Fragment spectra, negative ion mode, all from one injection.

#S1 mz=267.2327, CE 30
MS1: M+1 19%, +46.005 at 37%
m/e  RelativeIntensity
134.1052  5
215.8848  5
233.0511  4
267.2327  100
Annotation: Best ion formula, uncertain: C17H31O2-. This scan alone may not settle the call. RT = 106 s

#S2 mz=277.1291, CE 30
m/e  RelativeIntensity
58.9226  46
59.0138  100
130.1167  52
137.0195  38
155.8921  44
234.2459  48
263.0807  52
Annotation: Ion formula C12H21O7-; adduct and structure open. This scan alone may not settle the call. Much of the strong signal is not assigned to this ion. The spectrum may be mixed. RT = 104 s

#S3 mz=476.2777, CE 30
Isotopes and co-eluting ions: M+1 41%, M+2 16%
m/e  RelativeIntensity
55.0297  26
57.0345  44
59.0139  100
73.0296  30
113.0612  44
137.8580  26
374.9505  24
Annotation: C23H43NO7P-; most likely C23H44NO7P as [M-H]-. No structure assigned. This scan alone may not settle the call. RT = 106 s.
Ranked candidates for C23H44NO7P [M-H]-: 0.33 GP-NAE 18:2, CCCCCC=CCC=CCCCCCCCC(=O)NCCOP(=O)(O)OCC(O)CO | 0.04 CCCCCC=CCC=CCCCCCCCC(=O)C(CN)OP(=O)(O)OCC(O)CO | 0.63 other
Fragment ions: 57.0345: C3H5O- | 59.0139: C2H3O2- | 73.0296: C3H5O2- | 113.0612: C6H9O2-

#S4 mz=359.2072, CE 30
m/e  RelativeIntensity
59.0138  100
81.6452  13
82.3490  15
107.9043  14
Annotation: Ion formula C18H31O7-; adduct and structure open. This scan alone may not settle the call. The spectrum may be mixed. RT = 104 s.
Fragment ions: 59.0138: C2H3O2-

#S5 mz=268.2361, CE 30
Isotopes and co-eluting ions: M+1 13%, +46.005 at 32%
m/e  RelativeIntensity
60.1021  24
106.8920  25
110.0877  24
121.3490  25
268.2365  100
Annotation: Best ion formula, uncertain: C17H31O2-. What was isolated is the M+1 isotope of that ion. RT = 104 s

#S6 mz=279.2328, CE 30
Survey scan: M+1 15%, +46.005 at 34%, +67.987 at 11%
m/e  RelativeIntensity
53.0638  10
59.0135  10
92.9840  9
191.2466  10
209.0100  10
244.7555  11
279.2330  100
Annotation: Ion formula C18H31O2-; adduct and structure open. Another ion of the same compound would help confirm this. RT = 105 s

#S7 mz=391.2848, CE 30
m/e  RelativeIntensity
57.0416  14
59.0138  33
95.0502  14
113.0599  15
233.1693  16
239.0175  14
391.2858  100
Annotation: Best ion formula, uncertain: C24H39O4-. The spectrum may be mixed. RT = 104 s.
Fragment ions: 59.0138: C2H3O2- | 95.0502: C6H7O- | 113.0599: C6H9O2- | 391.2858: C24H39O4- (precursor)

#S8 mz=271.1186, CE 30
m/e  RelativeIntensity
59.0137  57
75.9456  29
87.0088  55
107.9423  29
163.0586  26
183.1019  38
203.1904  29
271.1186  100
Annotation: Best ion formula, uncertain: C13H19O6-. The spectrum may be mixed. RT = 105 s.
Fragment ions: 59.0137: C2H3O2- | 87.0088: C3H3O3- | 183.1019: C10H15O3- (C3H4O3 lost) | 271.1186: C13H19O6- (precursor)

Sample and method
Source: Caenorhabditis elegans
Instrument: Thermo Orbitrap ID-X Tribrid
Sample: genotype: osm-8(dr170) ptr-23(dr180) double mutant; material: whole worms (day 1 adults); medium: NGM plates with OP50, 51 mM NaCl; method: negative mode lipidomics, C18; time: day 1 adult; chromatography: Reversed phase; Thermo Accucore Vanquish C18+ UHPLC (100 x 2.1mm, 1.5um)
Data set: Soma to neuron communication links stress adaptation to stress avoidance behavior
